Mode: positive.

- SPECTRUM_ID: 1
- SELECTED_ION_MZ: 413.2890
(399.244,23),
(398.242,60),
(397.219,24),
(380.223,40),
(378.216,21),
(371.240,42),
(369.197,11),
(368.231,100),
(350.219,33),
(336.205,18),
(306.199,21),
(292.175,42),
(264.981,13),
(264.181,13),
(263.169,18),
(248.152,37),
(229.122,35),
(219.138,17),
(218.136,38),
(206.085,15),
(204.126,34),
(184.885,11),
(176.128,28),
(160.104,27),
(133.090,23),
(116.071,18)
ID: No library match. Formula: undetermined. Precursor loses C3H6 to 371.240, C2H7N to 368.231. By mass alone: 116.071 C5H10NO2+. It comes off at 141 s.

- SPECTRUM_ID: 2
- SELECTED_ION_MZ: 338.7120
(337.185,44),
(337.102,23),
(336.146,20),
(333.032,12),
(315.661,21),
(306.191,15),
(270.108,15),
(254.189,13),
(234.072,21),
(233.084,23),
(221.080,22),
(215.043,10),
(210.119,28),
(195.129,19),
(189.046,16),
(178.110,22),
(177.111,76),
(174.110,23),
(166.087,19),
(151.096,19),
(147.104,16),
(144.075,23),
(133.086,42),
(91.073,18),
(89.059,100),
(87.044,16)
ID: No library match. Formula: undetermined. By mass alone: 89.059 C4H9O2+, 87.044 C4H7O2+. Commonly read as 89.059 (polyethylene glycol unit), though other structures fit. It comes off at 181 s.

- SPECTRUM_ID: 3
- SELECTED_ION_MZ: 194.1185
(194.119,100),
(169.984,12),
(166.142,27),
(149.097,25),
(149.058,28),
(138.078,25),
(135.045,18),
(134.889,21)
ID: Best ion formula, uncertain: C11H16NO2+. It comes off at 225 s.

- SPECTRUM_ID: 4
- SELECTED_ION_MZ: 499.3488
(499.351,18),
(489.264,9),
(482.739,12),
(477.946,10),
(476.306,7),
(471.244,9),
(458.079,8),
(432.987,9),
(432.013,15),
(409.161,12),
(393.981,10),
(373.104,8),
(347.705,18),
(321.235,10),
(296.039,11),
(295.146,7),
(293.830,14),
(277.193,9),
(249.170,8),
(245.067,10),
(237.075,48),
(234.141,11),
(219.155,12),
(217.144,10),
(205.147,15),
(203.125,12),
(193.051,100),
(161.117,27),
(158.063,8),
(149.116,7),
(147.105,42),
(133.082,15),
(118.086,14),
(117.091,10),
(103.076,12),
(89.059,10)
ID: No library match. Formula: undetermined. By mass alone: 149.116 C7H17O3+, 118.086 C5H12NO2+, 89.059 C4H9O2+. It comes off at 234 s.

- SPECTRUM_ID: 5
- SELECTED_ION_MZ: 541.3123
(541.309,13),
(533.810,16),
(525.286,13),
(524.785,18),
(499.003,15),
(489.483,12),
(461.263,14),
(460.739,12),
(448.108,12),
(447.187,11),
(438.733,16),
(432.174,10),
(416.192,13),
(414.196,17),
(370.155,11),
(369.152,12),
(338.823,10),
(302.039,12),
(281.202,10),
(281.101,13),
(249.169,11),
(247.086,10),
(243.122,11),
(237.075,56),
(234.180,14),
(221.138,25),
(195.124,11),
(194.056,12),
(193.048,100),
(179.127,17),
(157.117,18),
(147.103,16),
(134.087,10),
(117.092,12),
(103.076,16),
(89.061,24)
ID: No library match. Ranked ion formulas (unconfirmed): C30H46NaO7+ 0.09. By mass alone: 89.061 C4H9O2+. Commonly read as 89.061 (polyethylene glycol unit), though other structures fit. It comes off at 238 s.

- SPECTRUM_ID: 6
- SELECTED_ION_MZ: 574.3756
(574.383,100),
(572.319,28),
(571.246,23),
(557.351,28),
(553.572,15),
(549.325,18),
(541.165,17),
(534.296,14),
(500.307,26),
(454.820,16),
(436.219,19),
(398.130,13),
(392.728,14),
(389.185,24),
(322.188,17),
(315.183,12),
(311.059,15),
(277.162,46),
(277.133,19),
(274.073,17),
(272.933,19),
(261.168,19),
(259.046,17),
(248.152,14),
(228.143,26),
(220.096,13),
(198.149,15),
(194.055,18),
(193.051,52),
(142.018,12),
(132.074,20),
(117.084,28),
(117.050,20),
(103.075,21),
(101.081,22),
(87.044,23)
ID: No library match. Formula: undetermined. Precursor loses NH3 to 557.351. By mass alone: 87.044 C4H7O2+. It comes off at 239 s.

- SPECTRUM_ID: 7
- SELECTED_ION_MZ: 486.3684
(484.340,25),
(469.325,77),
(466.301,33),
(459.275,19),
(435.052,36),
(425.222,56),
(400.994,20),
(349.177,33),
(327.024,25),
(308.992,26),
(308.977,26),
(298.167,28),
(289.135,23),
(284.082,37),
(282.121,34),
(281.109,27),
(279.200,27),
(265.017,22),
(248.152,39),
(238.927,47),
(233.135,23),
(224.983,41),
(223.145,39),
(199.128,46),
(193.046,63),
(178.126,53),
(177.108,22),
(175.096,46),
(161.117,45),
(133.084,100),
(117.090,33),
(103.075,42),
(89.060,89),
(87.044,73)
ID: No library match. Formula: undetermined. By mass alone: 89.060 C4H9O2+, 87.044 C4H7O2+. Commonly read as 89.060 (polyethylene glycol unit), though other structures fit. It comes off at 248 s.

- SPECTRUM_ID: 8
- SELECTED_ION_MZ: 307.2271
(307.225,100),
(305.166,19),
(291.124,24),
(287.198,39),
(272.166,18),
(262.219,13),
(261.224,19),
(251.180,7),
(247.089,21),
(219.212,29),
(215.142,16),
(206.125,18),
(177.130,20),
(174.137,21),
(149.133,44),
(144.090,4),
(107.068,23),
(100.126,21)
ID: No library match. Ranked ion formulas (unconfirmed): C19H31O3+ 0.46. By mass alone: 149.133 C11H17+. It comes off at 272 s.

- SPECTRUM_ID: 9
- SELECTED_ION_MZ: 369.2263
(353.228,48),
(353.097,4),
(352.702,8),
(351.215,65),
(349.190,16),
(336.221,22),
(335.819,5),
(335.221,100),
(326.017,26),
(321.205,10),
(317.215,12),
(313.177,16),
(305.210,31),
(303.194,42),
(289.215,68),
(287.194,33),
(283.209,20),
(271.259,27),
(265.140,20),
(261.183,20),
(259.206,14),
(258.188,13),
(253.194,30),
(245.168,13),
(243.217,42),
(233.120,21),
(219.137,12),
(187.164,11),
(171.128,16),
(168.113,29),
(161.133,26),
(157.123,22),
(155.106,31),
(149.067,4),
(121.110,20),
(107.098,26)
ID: Best ion formula, uncertain: C20H33O6+. It comes off at 273 s.

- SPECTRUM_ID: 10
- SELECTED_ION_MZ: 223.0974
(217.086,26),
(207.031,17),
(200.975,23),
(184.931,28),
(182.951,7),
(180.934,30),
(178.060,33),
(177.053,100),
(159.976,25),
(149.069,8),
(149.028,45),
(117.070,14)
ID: C12H15O4+; most likely C12H14O4 as [M+H]+. No structure assigned. Some main peaks are unassigned, so the spectrum may be mixed. It comes off at 284 s.

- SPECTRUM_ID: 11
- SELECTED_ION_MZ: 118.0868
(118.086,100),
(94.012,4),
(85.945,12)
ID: Best ion formula, uncertain: C5H12NO2+. A better scan would help confirm this. It comes off at 308 s.

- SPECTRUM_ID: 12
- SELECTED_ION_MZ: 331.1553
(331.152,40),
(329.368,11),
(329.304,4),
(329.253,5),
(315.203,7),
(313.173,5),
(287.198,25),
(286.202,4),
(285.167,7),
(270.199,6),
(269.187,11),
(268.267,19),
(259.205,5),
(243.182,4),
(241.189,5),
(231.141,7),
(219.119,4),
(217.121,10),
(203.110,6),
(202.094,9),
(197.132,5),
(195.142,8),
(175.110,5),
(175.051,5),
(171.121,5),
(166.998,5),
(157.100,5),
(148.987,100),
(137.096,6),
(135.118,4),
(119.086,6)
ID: C14H28NaO5S+; most likely C14H28O5S as [M+Na]+. No structure assigned. This ion alone may not settle the call. It comes off at 318 s.
Assigned peaks: 331.152 C14H28NaO5S+ precursor | 285.167 C13H26NaO5+ loss of CH2S | 231.141 C12H23O2S+ | 203.110 C10H19O2S+ | 197.132 C10H22NaS+ | 171.121 C10H19S+ | 148.987 C2H6NaO4S+ | 137.096 C9H13O+ | 135.118 C10H15+ | 119.086 C9H11+

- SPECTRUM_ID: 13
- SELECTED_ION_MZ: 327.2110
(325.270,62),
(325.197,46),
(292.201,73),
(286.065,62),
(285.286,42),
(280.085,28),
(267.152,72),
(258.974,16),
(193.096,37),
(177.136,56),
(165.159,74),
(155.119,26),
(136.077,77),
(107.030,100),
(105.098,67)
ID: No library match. Formula: undetermined. Precursor loses C6H10O5 to 165.159. By mass alone: 155.119 C8H15N2O+. It comes off at 341 s.

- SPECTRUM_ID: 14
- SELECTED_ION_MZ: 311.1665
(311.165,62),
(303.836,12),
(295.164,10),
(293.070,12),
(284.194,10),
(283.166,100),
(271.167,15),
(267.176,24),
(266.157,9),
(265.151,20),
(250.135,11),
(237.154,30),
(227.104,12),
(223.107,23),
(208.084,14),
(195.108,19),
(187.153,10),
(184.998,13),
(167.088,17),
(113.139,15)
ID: Best ion formula, uncertain: C20H23O3+. A better scan would help confirm this. It comes off at 358 s.

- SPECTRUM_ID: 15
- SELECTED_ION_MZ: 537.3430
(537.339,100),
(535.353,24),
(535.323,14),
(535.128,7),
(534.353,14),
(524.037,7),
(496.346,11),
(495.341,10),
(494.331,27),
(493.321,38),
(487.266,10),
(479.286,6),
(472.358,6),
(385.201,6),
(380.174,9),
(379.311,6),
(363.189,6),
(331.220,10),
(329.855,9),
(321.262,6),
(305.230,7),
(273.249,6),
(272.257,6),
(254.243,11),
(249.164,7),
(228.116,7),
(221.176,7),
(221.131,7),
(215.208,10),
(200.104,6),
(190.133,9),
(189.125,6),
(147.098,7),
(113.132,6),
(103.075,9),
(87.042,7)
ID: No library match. Formula: undetermined. By mass alone: 113.132 C8H17+, 87.042 C4H7O2+. It comes off at 367 s.

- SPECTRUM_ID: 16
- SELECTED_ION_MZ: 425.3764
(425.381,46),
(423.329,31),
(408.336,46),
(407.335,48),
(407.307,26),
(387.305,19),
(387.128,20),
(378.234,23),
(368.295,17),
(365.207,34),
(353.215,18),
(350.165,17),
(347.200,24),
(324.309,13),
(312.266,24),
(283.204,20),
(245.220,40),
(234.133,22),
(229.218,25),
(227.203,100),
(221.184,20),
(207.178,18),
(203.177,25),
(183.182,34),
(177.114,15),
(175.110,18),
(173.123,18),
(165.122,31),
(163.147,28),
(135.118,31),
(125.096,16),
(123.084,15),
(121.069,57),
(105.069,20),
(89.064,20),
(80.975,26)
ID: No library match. Formula: undetermined. By mass alone: 165.122 C6H17N2O3+, 135.118 C10H15+. It comes off at 376 s.

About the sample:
Organism or sample type: Homo sapiens
Mass spectrometer: maXis
Preparation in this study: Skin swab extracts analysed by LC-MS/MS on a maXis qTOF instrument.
Material: skin swab extract
Dataset: skin swabs
Accession: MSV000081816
